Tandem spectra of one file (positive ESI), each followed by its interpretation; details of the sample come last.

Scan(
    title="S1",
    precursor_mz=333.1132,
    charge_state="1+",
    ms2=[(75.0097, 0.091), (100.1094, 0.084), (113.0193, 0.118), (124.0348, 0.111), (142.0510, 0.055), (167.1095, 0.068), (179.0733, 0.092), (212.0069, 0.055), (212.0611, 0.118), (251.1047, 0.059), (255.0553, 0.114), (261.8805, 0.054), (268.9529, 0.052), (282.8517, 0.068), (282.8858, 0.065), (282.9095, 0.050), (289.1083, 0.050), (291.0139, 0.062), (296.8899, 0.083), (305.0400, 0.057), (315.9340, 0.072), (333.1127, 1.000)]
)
No formula scored well. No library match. Observed at 8.5 min.

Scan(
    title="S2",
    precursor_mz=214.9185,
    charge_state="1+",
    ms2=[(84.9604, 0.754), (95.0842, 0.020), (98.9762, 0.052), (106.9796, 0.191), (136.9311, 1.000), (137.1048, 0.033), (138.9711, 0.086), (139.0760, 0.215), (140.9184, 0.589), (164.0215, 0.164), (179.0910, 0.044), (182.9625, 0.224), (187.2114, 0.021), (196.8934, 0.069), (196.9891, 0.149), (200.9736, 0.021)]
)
Likely inorganic or metal-containing ion. Observed at 8.6 min.

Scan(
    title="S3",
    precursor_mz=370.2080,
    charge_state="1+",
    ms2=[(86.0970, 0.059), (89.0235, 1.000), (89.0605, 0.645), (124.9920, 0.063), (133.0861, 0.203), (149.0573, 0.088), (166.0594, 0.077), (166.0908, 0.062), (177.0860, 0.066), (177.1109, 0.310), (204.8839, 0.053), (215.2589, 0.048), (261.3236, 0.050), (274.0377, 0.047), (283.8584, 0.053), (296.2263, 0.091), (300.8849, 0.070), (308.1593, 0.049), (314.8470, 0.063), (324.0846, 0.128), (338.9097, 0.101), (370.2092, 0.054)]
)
No formula scored well. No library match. Observed at 8.5 min.

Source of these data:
Acquired on: 6545 Q-TOF LC/MS
Study design: Bronchoalveolar lavage fluid from mice with or without induced acute respiratory distress syndrome (ARDS) was profiled by untargeted metabolomics. ARDS mice were treated with engineered extracellular vesicles carrying IL10 or IL4, compared with LPS-only and sham groups and healthy controls.
Preparation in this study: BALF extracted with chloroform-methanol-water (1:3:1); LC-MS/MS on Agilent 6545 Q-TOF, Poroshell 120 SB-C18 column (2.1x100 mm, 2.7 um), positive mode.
Sample metadata: run type: pooled QC
Dataset: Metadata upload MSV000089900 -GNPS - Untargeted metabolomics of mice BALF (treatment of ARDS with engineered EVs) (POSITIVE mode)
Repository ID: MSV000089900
